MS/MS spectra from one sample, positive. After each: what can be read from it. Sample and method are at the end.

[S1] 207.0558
abundant [over 33%]: 152.050 [C11H6N+ (loss of C2HNO)] 179.060 [C12H7N2+ (loss of CO)] | less abundant [8 to 33%]: 102.034 [C7H4N+] 128.050 129.047 153.047 170.058 180.063 | low abundance [up to 8%]: 50.991 99.025 101.983 106.029 109.086 130.037 143.052 148.090 167.066 197.083
Annotation: The ion is C13H7N2O+. A better scan would help confirm this. Confidence 0.98. RT 263 s.
Candidates for C13H8N2O2 [M+H-H2O]+, with the chance of each: phenazine-1-carboxylic acid, O=C(O)c1cccc2nc3ccccc3nc12 (0.30); none of these (0.70)

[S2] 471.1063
abundant [over 33%]: 247.048 [C13H8N2NaO2+] | less abundant [8 to 33%]: 151.110 161.020 170.093 174.077 189.049 214.164 222.194 242.158 248.051 265.063 320.246 322.060 339.066 341.203 353.214 386.939 415.288
Annotation: Tentatively phenazine-1-carboxylic acid, O=C(O)c1cccc2nc3ccccc3nc12 or a related isomer (C13H8N2O2, [2M+Na]+). Another ion of the same compound would help confirm this. Confidence 0.56. RT 264 s.

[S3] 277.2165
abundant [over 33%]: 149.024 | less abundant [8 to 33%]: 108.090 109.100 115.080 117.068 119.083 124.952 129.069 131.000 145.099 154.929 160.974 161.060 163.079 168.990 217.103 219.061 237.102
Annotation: Ion formula probably C18H29O2+. Some main peaks are unassigned, so the spectrum may be mixed. RT 277 s.

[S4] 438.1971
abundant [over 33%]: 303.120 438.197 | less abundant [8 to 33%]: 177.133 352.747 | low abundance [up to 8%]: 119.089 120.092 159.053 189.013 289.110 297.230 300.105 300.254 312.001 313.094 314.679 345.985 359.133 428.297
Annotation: Ion formula probably C24H30NaO6+. What was isolated is the M+1 isotope of that ion. RT 337 s.

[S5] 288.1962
abundant [over 33%]: 159.068 [C10H9NO+•] 162.054 [C9H8NO2+] 288.195 [precursor] | less abundant [8 to 33%]: 144.045 158.062 160.070 172.075 [C11H10NO+] 172.105 173.082 175.062 186.092 [C12H12NO+] | low abundance [up to 8%]: 117.055 130.088 181.075 187.092 200.113 214.126 242.153 [C16H20NO+ (loss of C2H6O)]
Annotation: The ion is C18H26NO2+. A better scan would help confirm this. Confidence 0.93. RT 352 s.

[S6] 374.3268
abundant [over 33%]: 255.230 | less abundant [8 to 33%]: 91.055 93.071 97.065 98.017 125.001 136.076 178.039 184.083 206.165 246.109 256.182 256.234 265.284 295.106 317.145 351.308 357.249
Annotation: Ion formula probably C21H44NO4+. Some main peaks are unassigned, so the spectrum may be mixed. RT 358 s.

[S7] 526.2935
abundant [over 33%]: 339.289 [C21H39O3+] | less abundant [8 to 33%]: 93.069 [C7H9+] 117.071 131.090 133.103 149.134 164.006 173.023 175.123 184.073 [C5H15NO4P+] 242.288 247.240 265.253 [C18H33O+] 340.292 385.277 | low abundance [up to 8%]: 106.049 [C3H8NO3+] 147.115 357.181 [C18H30O5P+]
Annotation: Ion formula probably C27H45NO7P+. The call may need more than this one scan. Confidence 0.66. RT 359 s.

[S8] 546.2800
abundant [over 33%]: 207.999 [C3H8NNaO6P+] 339.290 [C21H39O3+] | less abundant [8 to 33%]: 95.086 [C7H11+] 110.020 120.967 121.099 137.133 [C10H17+] 146.985 184.074 [C12H10NO+] 253.184 265.253 [C18H33O+] 291.231 339.337 340.293 485.259 | low abundance [up to 8%]: 149.014 247.237 291.287
Annotation: A weak lead: LPS 18:1, C24H46NO9P, [M+Na]+. Confidence 0.58. RT 373 s.

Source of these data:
Organism listed for the study: Pseudomonas aeruginosa group
Mass spectrometer: maXis
Setting: pH 7.5
Health: cystic fibrosis
Material: sputum culture in artificial CF medium
Title: WinCF pH Experiments
